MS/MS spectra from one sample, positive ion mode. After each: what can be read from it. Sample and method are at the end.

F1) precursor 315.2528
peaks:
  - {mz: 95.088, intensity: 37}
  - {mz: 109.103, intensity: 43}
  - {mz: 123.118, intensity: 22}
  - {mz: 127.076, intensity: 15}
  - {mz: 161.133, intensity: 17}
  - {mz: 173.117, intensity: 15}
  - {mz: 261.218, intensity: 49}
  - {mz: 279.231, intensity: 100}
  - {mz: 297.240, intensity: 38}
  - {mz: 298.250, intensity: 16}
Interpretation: The ion is C18H35O4+. tR 3.4 min.

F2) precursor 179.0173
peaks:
  - {mz: 101.003, intensity: 100, label: "C2H6NaOS+ (loss of C2H6OS)"}
  - {mz: 119.048, intensity: 11}
  - {mz: 121.914, intensity: 7}
  - {mz: 125.967, intensity: 9}
  - {mz: 134.954, intensity: 7, label: "CH4NaO2S2+ (loss of C3H8)"}
  - {mz: 148.004, intensity: 8}
  - {mz: 158.000, intensity: 8}
  - {mz: 162.097, intensity: 8}
  - {mz: 164.011, intensity: 10}
  - {mz: 176.087, intensity: 8}
Interpretation: Tentative composition C4H12NaO2S2+. This scan alone may not settle the call. tR 4.1 min.

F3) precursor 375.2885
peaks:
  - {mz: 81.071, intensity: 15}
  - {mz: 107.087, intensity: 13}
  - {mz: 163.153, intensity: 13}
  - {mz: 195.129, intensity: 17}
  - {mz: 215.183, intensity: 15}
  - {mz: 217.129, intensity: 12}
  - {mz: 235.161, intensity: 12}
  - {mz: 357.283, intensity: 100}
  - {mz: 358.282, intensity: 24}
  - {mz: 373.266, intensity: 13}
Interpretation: Tentative composition C24H39O3+. Some main peaks are unassigned, so the spectrum may be mixed. tR 3.2 min.

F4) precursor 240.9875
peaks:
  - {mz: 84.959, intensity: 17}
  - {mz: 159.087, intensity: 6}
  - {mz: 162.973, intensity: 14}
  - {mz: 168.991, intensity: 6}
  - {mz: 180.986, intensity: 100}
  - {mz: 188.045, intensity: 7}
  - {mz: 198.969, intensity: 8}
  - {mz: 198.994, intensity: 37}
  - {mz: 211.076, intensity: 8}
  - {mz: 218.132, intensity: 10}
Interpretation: Reads as inorganic or metal-containing ion. tR 3.9 min.

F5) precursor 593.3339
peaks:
  - {mz: 124.076, intensity: 11, label: "C7H10NO+"}
  - {mz: 164.071, intensity: 5, label: "C9H10NO2+"}
  - {mz: 180.102, intensity: 100, label: "C10H14NO2+"}
  - {mz: 181.107, intensity: 8}
  - {mz: 303.170, intensity: 84, label: "C17H23N2O3+"}
  - {mz: 304.171, intensity: 16}
  - {mz: 343.163, intensity: 18, label: "C14H23N4O6+"}
  - {mz: 344.172, intensity: 12, label: "C19H24N2O4+•"}
  - {mz: 468.246, intensity: 16}
  - {mz: 593.337, intensity: 35, label: "C33H45N4O6+ precursor"}
Interpretation: [M+H]+ of C33H44N4O6; a weak lead is Urobilinogen, CCC1=C(C)C(Cc2[nH]c(Cc3[nH]c(CC4NC(=O)C(C)=C4CC)c(C)c3CCC(=O)O)c(CCC(=O)O)c2C)NC1=O or something close to it. Likely class: Tetrapyrroles and derivatives. tR 3.2 min.
Possible structures for C33H44N4O6 [M+H]+ (probability): Urobilinogen, CCC1=C(C)C(Cc2[nH]c(Cc3[nH]c(CC4NC(=O)C(C)=C4CC)c(C)c3CCC(=O)O)c(CCC(=O)O)c2C)NC1=O 0.40 | CCC1=C(C)C(Cc2[nH]c(Cc3[nH]c(CC4NC(=O)C(CC)=C4C)c(C)c3CCC(=O)O)c(CCC(=O)O)c2C)NC1=O 0.06 | not listed 0.54

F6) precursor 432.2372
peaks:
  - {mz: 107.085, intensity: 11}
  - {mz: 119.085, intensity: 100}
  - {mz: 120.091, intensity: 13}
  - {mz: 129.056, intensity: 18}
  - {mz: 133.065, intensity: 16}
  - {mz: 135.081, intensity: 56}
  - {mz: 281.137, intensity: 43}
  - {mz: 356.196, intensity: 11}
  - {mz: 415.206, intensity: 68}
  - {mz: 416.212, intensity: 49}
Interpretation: Tentative composition C24H34NO6+. tR 3.6 min.

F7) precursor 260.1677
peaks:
  - {mz: 81.069, intensity: 1}
  - {mz: 105.001, intensity: 1, label: "C3H5O2S+"}
  - {mz: 116.052, intensity: 1, label: "C5H10NS+"}
  - {mz: 156.174, intensity: 13, label: "C10H22N+"}
  - {mz: 157.178, intensity: 3}
  - {mz: 197.134, intensity: 1}
  - {mz: 214.163, intensity: 4, label: "C12H24NS+ (loss of CH2O2)"}
  - {mz: 243.141, intensity: 13, label: "C13H23O2S+ (loss of NH3)"}
  - {mz: 244.144, intensity: 2}
  - {mz: 260.168, intensity: 100, label: "C13H26NO2S+ precursor"}
Interpretation: C13H26NO2S+; most likely C13H25NO2S as [M+H]+. No structure assigned. tR 3.0 min.

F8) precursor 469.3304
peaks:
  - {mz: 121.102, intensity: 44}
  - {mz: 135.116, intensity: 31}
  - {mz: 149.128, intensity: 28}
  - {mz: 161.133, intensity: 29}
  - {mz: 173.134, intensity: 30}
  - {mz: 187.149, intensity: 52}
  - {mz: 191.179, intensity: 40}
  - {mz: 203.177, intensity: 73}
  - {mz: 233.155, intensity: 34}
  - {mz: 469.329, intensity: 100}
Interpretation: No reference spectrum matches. No confident formula. Low-mass fragments fit 149.128 C6H17N2O2+, 121.102 C9H13+. tR 3.5 min.

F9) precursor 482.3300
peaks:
  - {mz: 319.244, intensity: 16}
  - {mz: 337.256, intensity: 39, label: "C21H37OS+"}
  - {mz: 428.299, intensity: 100, label: "C27H42NOS+ (loss of 3 H2O)"}
  - {mz: 429.299, intensity: 52}
  - {mz: 430.307, intensity: 17}
  - {mz: 446.308, intensity: 71, label: "C27H44NO2S+ (loss of 2 H2O)"}
  - {mz: 447.315, intensity: 20, label: "C27H45NO2S+•"}
  - {mz: 464.319, intensity: 49, label: "C27H46NO3S+ (loss of H2O)"}
  - {mz: 465.323, intensity: 17}
  - {mz: 482.332, intensity: 63, label: "C27H48NO4S+ precursor"}
Interpretation: [M+H]+ of C27H47NO4S; a weak lead is CSCCNC(=O)CCC(C)C1CCC2C3C(O)CC4CC(O)CCC4(C)C3CC(O)C12C or something close to it. tR 3.2 min.
Possible structures for C27H47NO4S [M+H]+ (probability): CSCCNC(=O)CCC(C)C1CCC2C3C(O)CC4CC(O)CCC4(C)C3CC(O)C12C 0.41 | CSCCNC(=O)CCC(C)C1CCC2C3C(O)C(O)C4CC(O)CCC4(C)C3CCC12C 0.12 | not listed 0.47

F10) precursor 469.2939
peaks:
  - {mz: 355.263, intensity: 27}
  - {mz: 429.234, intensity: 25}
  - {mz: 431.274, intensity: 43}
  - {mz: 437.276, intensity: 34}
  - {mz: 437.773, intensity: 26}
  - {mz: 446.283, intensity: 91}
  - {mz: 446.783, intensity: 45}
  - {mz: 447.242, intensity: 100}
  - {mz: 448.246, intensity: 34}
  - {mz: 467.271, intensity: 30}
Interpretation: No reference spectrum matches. No confident formula. tR 3.0 min.

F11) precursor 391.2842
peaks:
  - {mz: 135.117, intensity: 8, label: "C10H15+"}
  - {mz: 147.117, intensity: 8, label: "C11H15+"}
  - {mz: 159.116, intensity: 22, label: "C12H15+"}
  - {mz: 161.133, intensity: 12, label: "C12H17+"}
  - {mz: 173.133, intensity: 8, label: "C13H17+"}
  - {mz: 337.253, intensity: 15, label: "C24H33O+ (loss of 3 H2O)"}
  - {mz: 355.263, intensity: 100, label: "C24H35O2+ (loss of 2 H2O)"}
  - {mz: 356.266, intensity: 23}
  - {mz: 373.274, intensity: 64, label: "C24H37O3+ (loss of H2O)"}
  - {mz: 374.277, intensity: 20}
Interpretation: [M+H-H2O]+ of C24H40O5; probably cholic acid, CC(CCC(=O)O)C1CCC2C3C(O)CC4CC(O)CCC4(C)C3CC(O)C12C or a near isomer. tR 2.8 min.
Possible structures (probability): cholic acid, CC(CCC(=O)O)C1CCC2C3C(O)CC4CC(O)CCC4(C)C3CC(O)C12C as [M+H-H2O]+ 0.18 | CC(CCC(=O)O)C1CCC2C3CCC4CC(O)CCC4(C)C34OC4CC12C as [M+H]+ 0.04 | 3beta-Hydroxy-11-oxo-5beta-cholan-24-oic Acid, CC(CCC(=O)O)C1CCC2C3CCC4CC(O)CCC4(C)C3C(=O)CC12C as [M+H]+ 0.04 | CC(CCC(=O)O)C1CCC2C3C(O)CC4CC(O)CCC4(C)C3C(O)CC12C as [M+H-H2O]+ 0.04 | 3alpha,12alpha,15alpha-Trihydroxy-5beta-cholan-24-oic Acid, CC(CCC(=O)O)C1CC(O)C2C3CCC4CC(O)CCC4(C)C3CC(O)C12C as [M+H-H2O]+ 0.04 | not listed 0.66

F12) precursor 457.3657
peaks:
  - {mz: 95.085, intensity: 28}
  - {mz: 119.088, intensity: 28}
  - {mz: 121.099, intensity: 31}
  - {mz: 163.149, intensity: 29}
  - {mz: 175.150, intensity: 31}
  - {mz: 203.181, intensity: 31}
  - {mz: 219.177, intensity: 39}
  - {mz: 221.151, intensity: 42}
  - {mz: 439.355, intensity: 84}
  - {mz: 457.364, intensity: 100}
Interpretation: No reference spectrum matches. No confident formula. Mass differences fit H2O to 439.355. Low-mass fragments fit 163.149 C12H19+. tR 3.4 min.

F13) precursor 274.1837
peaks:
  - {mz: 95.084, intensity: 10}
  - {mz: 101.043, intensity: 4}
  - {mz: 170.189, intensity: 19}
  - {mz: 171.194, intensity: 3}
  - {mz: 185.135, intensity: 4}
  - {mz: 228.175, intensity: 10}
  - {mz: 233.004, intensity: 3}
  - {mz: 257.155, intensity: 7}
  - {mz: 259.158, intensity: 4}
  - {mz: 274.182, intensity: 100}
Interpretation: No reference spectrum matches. No confident formula. tR 3.3 min.

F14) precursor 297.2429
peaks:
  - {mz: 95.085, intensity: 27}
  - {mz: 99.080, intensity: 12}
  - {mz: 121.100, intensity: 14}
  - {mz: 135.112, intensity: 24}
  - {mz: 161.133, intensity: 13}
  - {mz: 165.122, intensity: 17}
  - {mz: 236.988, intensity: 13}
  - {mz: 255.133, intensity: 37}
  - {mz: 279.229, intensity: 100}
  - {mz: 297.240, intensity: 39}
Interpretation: The ion is C18H33O3+. tR 3.4 min.

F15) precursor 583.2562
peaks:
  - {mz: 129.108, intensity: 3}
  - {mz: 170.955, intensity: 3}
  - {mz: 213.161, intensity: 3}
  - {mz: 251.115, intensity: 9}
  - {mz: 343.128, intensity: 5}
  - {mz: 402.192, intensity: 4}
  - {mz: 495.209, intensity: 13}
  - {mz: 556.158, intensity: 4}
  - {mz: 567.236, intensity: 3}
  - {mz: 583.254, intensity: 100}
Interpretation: Tentative composition C33H35N4O6+. This scan alone may not settle the call. tR 3.3 min.

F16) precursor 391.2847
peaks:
  - {mz: 145.103, intensity: 17}
  - {mz: 149.139, intensity: 12}
  - {mz: 309.257, intensity: 51}
  - {mz: 312.983, intensity: 13}
  - {mz: 337.255, intensity: 21}
  - {mz: 355.263, intensity: 73, label: "C24H35O2+ (loss of 2 H2O)"}
  - {mz: 356.267, intensity: 27}
  - {mz: 373.273, intensity: 100, label: "C24H37O3+ (loss of H2O)"}
  - {mz: 374.277, intensity: 36}
  - {mz: 391.285, intensity: 47, label: "C24H39O4+ precursor"}
Interpretation: The ion is C24H39O4+. Likely class: Steroids and steroid derivatives. This scan alone may not settle the call. tR 3.5 min.

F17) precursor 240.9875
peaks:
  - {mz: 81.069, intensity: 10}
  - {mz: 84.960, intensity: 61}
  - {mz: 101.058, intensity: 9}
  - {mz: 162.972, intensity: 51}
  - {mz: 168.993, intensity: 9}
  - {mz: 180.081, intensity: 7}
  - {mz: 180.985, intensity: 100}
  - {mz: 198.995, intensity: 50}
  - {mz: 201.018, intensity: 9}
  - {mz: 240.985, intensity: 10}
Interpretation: Reads as inorganic or metal-containing ion. tR 3.2 min.

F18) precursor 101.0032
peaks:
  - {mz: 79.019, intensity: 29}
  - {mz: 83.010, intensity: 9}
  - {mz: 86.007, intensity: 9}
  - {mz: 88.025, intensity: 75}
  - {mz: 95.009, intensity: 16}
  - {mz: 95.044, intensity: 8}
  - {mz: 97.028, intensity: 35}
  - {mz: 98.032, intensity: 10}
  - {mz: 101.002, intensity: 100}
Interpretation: Tentative composition C2H6NaOS+. Possibly formed in the source. Some main peaks are unassigned, so the spectrum may be mixed. tR 3.5 min.

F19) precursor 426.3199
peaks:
  - {mz: 109.103, intensity: 9}
  - {mz: 171.117, intensity: 11, label: "C13H15+"}
  - {mz: 355.264, intensity: 73, label: "C24H35O2+ (loss of H9NO3)"}
  - {mz: 356.265, intensity: 19}
  - {mz: 372.262, intensity: 10}
  - {mz: 373.220, intensity: 8}
  - {mz: 373.274, intensity: 100, label: "C24H37O3+ (loss of 2 H2O + NH3)"}
  - {mz: 374.274, intensity: 22}
  - {mz: 406.267, intensity: 11}
  - {mz: 424.289, intensity: 12}
Interpretation: Tentative composition C24H44NO5+. tR 3.1 min.
Possible structures for C24H40O5 [M+NH4]+ (probability): Muricholic acid, CC(CCC(=O)O)C1CCC2C3C(O)C(O)C4CC(O)CCC4(C)C3CCC12C 0.21 | not listed 0.79

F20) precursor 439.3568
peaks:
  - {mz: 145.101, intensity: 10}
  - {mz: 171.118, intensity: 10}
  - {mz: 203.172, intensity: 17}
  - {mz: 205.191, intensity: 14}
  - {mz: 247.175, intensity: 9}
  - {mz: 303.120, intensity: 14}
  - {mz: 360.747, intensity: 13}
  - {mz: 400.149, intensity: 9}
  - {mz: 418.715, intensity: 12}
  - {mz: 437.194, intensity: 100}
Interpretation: Tentative composition C30H47O2+. Some main peaks are unassigned, so the spectrum may be mixed. tR 3.9 min.

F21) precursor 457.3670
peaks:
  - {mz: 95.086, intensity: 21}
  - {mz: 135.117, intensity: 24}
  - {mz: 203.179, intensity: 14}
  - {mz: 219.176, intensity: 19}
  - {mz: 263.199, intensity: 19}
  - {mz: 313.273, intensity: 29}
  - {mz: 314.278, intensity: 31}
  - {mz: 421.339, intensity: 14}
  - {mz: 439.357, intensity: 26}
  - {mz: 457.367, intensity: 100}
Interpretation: The ion is C30H49O3+. tR 4.2 min.

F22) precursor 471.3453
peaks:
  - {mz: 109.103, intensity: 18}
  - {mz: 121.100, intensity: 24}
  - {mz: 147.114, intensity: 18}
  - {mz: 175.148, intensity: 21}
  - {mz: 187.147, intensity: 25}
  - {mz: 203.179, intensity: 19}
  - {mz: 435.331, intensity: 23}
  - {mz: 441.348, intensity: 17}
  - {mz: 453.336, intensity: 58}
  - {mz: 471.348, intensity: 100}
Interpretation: Tentative composition C30H47O4+. tR 3.4 min.

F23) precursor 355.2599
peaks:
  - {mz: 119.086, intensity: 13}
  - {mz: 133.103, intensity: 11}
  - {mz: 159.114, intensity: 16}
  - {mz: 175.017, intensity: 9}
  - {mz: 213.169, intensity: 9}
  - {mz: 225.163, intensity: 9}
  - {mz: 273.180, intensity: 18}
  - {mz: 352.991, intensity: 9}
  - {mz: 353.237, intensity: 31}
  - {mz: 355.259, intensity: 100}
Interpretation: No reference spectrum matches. No confident formula. Low-mass fragments fit 119.086 C9H11+. tR 2.8 min.

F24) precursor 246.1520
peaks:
  - {mz: 81.070, intensity: 2, label: "C6H9+"}
  - {mz: 87.025, intensity: 2}
  - {mz: 97.102, intensity: 2, label: "C7H13+"}
  - {mz: 142.159, intensity: 8, label: "C9H20N+"}
  - {mz: 186.925, intensity: 2}
  - {mz: 200.148, intensity: 6, label: "C11H22NS+ (loss of CH2O2)"}
  - {mz: 201.151, intensity: 2}
  - {mz: 229.126, intensity: 11, label: "C12H21O2S+ (loss of NH3)"}
  - {mz: 230.129, intensity: 2}
  - {mz: 246.152, intensity: 100, label: "C12H24NO2S+ precursor"}
Interpretation: C12H24NO2S+; most likely C12H23NO2S as [M+H]+. No structure assigned. This scan alone may not settle the call. tR 2.8 min.

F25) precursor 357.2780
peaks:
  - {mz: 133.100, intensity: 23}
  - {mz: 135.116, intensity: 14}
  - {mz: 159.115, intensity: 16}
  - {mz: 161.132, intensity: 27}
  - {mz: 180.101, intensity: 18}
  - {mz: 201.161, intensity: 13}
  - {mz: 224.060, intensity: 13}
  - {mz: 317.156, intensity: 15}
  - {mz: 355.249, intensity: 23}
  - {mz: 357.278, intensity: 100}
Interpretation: Tentative composition C24H37O2+. tR 3.2 min.

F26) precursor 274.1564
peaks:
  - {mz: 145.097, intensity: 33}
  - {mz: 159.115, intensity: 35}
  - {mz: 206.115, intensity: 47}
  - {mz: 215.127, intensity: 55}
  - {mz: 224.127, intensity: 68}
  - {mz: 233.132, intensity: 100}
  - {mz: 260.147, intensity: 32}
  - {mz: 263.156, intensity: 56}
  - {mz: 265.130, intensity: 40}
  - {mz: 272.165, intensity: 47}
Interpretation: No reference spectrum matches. No confident formula. Low-mass fragments fit 145.097 C6H13N2O2+. tR 2.9 min.

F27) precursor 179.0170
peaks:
  - {mz: 79.019, intensity: 15}
  - {mz: 101.004, intensity: 100, label: "C2H6NaOS+ (loss of C2H6OS)"}
  - {mz: 101.995, intensity: 8}
  - {mz: 132.084, intensity: 9}
  - {mz: 152.967, intensity: 21}
  - {mz: 160.969, intensity: 11}
  - {mz: 161.097, intensity: 10}
  - {mz: 162.970, intensity: 9}
  - {mz: 169.038, intensity: 9}
  - {mz: 179.013, intensity: 20}
Interpretation: The ion is C4H12NaO2S2+. This scan alone may not settle the call. tR 3.1 min.

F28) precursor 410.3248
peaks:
  - {mz: 207.136, intensity: 8}
  - {mz: 235.170, intensity: 7, label: "C15H23O2+"}
  - {mz: 261.184, intensity: 7}
  - {mz: 339.262, intensity: 11}
  - {mz: 357.238, intensity: 6}
  - {mz: 357.278, intensity: 100, label: "C24H37O2+ (loss of 2 H2O + NH3)"}
  - {mz: 358.285, intensity: 42}
  - {mz: 359.284, intensity: 7}
  - {mz: 375.285, intensity: 16}
  - {mz: 410.328, intensity: 28, label: "C24H44NO4+ precursor"}
Interpretation: [M+NH4]+ of C24H40O4; a weak lead is ChenoDeoxyCholic acid, CC(CCC(=O)O)C1CCC2C3C(O)CC4CC(O)CCC4(C)C3CCC12C or something close to it. This scan alone may not settle the call. tR 3.8 min.
Possible structures for C24H40O4 [M+NH4]+ (probability): Hyodeoxycholic acid, CC(CCC(=O)O)C1CCC2C3CC(O)C4CC(O)CCC4(C)C3CCC12C 0.06 | ChenoDeoxyCholic acid, CC(CCC(=O)O)C1CCC2C3C(O)CC4CC(O)CCC4(C)C3CCC12C 0.05 | Isodeoxycholic acid, CC(CCC(=O)O)C1CCC2C3C(O)CC4CCCCC4(C)C3CC(O)C12C 0.04 | Deoxycholic acid, CC(CCC(=O)O)C1CCC2C3CCC4CC(O)CCC4(C)C3CC(O)C12C 0.03 | not listed 0.82

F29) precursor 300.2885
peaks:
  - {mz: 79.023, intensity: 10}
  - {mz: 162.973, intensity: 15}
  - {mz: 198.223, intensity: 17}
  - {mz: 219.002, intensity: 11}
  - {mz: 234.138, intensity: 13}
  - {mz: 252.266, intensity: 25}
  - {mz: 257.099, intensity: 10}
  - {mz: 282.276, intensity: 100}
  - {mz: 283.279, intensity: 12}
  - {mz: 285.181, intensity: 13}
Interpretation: The ion is C18H38NO2+. This scan alone may not settle the call. tR 3.9 min.

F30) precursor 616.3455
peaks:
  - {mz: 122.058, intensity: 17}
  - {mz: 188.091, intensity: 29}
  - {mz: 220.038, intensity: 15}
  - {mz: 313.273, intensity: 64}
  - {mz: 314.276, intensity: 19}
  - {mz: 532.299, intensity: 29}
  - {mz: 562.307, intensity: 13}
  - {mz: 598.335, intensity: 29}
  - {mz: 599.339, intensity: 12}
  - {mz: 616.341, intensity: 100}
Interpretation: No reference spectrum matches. No confident formula. Mass differences fit H2O to 598.335. tR 4.1 min.

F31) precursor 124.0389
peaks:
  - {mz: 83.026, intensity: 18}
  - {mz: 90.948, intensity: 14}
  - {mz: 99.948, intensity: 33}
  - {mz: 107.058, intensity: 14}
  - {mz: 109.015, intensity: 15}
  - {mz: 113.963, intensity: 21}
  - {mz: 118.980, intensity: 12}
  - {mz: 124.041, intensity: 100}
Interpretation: Tentative composition C6H6NO2+. This scan alone may not settle the call. tR 3.5 min.

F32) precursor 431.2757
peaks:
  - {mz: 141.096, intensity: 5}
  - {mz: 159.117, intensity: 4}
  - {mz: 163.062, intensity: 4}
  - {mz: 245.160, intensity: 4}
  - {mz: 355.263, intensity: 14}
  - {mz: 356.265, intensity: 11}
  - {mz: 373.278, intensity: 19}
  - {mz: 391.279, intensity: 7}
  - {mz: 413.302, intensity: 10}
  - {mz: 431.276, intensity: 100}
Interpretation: The ion is C24H40NaO5+. This scan alone may not settle the call. tR 3.0 min.

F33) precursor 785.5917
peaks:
  - {mz: 184.073, intensity: 12, label: "C9H12O4+•"}
  - {mz: 339.267, intensity: 6}
  - {mz: 357.278, intensity: 100, label: "C24H37O2+"}
  - {mz: 358.281, intensity: 22}
  - {mz: 375.288, intensity: 21}
  - {mz: 376.292, intensity: 5}
  - {mz: 767.585, intensity: 6, label: "C48H79O7+ (loss of H2O)"}
  - {mz: 782.575, intensity: 7}
  - {mz: 783.584, intensity: 6}
  - {mz: 785.593, intensity: 27, label: "C48H81O8+ precursor"}
Interpretation: C48H81O8+; most likely C48H80O8 as [M+H]+. No structure assigned. tR 3.8 min.

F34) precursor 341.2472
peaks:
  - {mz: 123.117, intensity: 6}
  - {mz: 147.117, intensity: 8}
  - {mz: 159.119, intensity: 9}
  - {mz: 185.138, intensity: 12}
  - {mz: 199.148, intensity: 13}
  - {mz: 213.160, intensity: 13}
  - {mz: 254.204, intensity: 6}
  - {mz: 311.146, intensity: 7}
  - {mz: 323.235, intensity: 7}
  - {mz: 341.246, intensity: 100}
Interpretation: The ion is C23H33O2+. tR 2.9 min.

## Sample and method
Species: Mus musculus
Acquired on: maXis
Data set: CalTech murine model autism study
Repository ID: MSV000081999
